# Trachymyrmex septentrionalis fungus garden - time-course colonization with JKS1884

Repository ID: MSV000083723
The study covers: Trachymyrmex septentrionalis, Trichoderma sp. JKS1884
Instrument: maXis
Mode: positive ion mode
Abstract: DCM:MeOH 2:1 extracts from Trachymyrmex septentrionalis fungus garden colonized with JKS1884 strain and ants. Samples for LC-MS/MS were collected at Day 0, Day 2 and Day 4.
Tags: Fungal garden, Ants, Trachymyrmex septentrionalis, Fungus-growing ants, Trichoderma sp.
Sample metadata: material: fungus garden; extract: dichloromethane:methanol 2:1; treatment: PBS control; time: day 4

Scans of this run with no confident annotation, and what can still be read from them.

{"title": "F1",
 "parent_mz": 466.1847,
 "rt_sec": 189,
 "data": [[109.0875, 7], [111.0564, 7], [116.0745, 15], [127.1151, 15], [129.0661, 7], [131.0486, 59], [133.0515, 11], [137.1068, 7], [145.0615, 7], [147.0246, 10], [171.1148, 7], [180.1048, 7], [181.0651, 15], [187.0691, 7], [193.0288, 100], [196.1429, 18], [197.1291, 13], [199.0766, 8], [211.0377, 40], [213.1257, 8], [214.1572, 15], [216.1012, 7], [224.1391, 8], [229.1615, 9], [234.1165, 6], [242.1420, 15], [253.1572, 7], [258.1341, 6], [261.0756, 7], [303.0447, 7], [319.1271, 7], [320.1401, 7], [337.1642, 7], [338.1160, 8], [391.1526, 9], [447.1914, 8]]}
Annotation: By mass alone: 145.0615 C5H9N2O3+, 129.0661 C5H9N2O2+, 111.0564 C5H7N2O+. No formula scored well. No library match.

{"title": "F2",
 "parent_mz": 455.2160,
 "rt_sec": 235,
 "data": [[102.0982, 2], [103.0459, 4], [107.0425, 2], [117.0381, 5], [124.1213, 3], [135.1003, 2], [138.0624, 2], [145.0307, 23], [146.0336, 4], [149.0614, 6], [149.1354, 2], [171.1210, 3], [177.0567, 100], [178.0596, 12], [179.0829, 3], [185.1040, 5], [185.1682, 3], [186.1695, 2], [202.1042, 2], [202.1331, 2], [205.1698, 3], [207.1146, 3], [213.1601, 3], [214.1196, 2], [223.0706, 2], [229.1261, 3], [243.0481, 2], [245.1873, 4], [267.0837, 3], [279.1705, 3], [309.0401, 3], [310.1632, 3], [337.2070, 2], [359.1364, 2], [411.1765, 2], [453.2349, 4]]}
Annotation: Likely formula C25H30N2O6 ([M+H]+, ion C25H31N2O6+).
Peaks:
149.0614 C9H9O2+
177.0567 C10H9O3+

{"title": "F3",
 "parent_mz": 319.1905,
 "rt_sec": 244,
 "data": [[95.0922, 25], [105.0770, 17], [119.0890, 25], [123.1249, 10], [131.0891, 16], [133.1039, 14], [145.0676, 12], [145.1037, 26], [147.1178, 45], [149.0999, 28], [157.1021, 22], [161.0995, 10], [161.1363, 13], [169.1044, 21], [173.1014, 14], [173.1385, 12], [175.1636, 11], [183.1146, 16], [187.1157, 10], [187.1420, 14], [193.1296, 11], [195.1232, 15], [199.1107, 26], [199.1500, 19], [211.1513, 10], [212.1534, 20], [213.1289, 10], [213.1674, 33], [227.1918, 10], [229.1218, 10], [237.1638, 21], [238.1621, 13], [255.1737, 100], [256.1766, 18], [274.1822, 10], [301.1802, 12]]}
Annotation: Likely formula C19H26O4 ([M+H]+, ion C19H27O4+). Much of the strong signal is not assigned to this ion.

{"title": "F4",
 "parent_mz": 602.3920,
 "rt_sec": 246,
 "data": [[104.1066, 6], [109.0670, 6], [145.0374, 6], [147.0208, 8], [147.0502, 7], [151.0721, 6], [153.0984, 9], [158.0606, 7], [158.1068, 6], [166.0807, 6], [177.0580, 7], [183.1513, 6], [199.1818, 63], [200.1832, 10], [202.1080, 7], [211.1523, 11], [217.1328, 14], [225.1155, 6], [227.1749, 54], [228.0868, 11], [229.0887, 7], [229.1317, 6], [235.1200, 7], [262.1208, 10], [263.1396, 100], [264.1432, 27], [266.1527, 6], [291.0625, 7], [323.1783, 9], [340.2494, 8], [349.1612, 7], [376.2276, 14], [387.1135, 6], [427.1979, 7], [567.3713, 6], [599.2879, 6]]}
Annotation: Likely formula C32H51N5O6 ([M+H]+, ion C32H52N5O6+). A better scan would help confirm this.
Peaks:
104.1066 C5H14NO+
151.0721 C4H11N2O4+
158.0606 C10H8NO+
183.1513 C10H19N2O+
199.1818 C11H23N2O+
202.1080 C9H16NO4+
225.1155 C13H13N4+
228.0868 C10H14NO5+
229.1317 C9H17N4O3+
262.1208 C13H16N3O3+
263.1396 C14H19N2O3+
291.0625 C13H11N2O6+
323.1783 C20H23N2O2+

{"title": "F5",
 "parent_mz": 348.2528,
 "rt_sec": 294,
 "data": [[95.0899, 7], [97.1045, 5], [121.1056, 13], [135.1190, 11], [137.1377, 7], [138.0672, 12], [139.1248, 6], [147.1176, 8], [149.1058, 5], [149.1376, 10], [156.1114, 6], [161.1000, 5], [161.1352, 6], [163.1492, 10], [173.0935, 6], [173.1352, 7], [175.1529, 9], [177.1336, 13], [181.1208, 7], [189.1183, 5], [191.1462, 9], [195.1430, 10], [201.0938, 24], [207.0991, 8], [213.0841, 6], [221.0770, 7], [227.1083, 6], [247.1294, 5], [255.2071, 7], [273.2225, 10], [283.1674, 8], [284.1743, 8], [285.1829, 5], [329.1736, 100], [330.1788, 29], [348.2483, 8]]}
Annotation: Ion formula probably C21H34NO3+. Much of the strong signal is not assigned to this ion.

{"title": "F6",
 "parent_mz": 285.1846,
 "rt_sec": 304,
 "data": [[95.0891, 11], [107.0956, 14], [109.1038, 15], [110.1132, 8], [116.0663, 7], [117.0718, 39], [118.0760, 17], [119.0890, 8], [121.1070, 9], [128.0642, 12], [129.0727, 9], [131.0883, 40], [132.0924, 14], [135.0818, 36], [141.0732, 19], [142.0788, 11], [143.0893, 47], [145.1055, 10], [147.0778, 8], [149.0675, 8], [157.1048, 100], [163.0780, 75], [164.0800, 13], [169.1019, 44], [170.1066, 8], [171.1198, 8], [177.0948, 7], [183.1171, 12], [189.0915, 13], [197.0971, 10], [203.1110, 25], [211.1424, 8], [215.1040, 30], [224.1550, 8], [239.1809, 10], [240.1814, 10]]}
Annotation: By mass alone: 169.1019 C13H13+, 135.0818 C9H11O+. No formula scored well. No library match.

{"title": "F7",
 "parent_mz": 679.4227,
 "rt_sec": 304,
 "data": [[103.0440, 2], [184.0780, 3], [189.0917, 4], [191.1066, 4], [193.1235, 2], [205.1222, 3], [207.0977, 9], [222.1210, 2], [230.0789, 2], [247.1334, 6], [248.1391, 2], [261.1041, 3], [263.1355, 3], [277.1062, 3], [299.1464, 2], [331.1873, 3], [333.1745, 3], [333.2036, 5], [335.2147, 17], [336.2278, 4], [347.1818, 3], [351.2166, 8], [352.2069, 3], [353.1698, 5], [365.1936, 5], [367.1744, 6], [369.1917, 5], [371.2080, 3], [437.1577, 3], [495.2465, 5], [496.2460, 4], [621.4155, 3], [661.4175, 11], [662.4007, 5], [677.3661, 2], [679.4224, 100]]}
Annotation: Mass differences fit NH3 to 662.4007, H2O to 661.4175. No formula scored well. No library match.

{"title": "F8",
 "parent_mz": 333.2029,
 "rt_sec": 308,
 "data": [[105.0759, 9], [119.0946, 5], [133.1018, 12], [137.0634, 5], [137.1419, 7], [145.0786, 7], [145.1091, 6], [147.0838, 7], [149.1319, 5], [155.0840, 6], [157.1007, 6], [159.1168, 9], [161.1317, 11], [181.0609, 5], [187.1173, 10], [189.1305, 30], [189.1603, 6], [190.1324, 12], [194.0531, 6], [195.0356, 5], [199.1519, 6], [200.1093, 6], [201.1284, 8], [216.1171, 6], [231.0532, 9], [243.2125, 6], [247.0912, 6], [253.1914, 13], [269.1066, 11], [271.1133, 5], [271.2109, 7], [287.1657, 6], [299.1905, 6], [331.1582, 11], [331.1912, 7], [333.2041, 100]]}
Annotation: By mass alone: 133.1018 C10H13+. No formula scored well. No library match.

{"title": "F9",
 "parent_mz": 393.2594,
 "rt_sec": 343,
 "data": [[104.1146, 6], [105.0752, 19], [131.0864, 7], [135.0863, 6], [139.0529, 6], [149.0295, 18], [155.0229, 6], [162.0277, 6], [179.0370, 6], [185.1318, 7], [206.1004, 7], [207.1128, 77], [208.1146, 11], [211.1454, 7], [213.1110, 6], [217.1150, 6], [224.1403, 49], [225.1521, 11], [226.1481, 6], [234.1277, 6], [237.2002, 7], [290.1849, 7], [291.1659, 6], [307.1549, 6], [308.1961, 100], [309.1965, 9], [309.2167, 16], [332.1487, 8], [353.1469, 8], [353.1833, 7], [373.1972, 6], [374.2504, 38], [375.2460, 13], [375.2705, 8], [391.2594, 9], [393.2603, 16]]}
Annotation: By mass alone: 131.0864 C10H11+. Ranked ion formulas (unconfirmed): C18H37N2O7+, score 0.14. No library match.

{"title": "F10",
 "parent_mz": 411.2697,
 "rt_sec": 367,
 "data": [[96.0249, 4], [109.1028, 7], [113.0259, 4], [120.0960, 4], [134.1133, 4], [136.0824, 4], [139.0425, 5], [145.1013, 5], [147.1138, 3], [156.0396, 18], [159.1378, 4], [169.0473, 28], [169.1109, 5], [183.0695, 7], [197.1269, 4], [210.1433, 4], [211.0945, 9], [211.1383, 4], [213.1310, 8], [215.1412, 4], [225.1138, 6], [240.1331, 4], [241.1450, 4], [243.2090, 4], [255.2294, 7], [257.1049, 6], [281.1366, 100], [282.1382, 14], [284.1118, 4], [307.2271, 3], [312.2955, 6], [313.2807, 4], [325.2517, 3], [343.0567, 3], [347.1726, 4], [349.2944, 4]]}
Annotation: By mass alone: 145.1013 C11H13+, 109.1028 C8H13+. No formula scored well. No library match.

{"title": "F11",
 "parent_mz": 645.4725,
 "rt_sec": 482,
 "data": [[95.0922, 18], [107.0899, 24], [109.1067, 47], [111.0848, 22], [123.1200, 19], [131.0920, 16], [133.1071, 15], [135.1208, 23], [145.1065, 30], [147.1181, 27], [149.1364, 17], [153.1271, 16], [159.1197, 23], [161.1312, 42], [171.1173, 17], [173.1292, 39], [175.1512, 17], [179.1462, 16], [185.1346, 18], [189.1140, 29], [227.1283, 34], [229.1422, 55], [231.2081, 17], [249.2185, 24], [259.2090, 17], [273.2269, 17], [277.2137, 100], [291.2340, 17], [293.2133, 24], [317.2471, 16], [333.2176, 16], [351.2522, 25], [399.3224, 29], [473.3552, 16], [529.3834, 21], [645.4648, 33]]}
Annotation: By mass alone: 171.1173 C13H15+, 147.1181 C11H15+. No formula scored well. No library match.

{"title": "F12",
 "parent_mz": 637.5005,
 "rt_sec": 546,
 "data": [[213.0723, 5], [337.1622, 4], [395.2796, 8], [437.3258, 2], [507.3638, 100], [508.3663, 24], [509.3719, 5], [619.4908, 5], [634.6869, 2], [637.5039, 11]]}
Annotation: Ranked ion formulas (unconfirmed): C33H69N2O9+, score 0.12. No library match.

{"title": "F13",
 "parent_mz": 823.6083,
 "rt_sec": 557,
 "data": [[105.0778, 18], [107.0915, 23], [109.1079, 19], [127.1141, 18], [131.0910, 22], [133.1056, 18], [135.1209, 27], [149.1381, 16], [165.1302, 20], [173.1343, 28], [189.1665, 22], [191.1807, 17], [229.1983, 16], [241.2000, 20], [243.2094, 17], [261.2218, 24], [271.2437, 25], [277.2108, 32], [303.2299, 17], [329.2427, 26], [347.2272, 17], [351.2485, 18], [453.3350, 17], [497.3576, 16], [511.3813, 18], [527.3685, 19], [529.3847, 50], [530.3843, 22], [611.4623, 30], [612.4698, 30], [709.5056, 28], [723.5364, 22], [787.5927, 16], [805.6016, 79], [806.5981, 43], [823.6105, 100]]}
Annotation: Mass differences fit H2O to 805.6016, 2 H2O to 787.5927. By mass alone: 173.1343 C13H17+. No formula scored well. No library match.

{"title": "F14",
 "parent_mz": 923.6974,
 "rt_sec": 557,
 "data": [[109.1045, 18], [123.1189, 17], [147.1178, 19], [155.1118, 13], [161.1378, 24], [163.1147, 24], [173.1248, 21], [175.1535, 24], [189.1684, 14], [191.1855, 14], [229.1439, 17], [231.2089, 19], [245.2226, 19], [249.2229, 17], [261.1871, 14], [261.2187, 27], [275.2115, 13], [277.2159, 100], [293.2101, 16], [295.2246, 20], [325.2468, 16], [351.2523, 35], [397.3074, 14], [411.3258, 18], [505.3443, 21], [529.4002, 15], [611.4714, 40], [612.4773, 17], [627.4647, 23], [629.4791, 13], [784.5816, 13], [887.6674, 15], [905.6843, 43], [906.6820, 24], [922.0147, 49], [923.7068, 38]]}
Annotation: Mass differences fit NH3 to 906.6820. By mass alone: 147.1178 C11H15+. No formula scored well. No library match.

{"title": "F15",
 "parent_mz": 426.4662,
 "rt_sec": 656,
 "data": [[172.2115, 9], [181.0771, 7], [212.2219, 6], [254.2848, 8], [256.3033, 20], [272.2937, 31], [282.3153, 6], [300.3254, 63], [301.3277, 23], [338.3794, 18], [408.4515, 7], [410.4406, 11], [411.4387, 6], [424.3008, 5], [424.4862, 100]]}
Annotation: Ion formula probably C28H60NO+. A better scan would help confirm this.

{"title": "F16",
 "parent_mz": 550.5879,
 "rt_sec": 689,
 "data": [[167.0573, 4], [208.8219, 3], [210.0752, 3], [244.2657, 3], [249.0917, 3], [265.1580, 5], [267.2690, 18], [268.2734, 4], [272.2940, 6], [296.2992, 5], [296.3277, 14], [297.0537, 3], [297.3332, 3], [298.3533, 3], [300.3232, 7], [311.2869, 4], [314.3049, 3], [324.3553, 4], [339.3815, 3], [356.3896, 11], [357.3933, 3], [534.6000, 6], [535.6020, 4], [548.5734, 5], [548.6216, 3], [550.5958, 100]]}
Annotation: Ion formula probably C37H76NO+. A better scan would help confirm this.
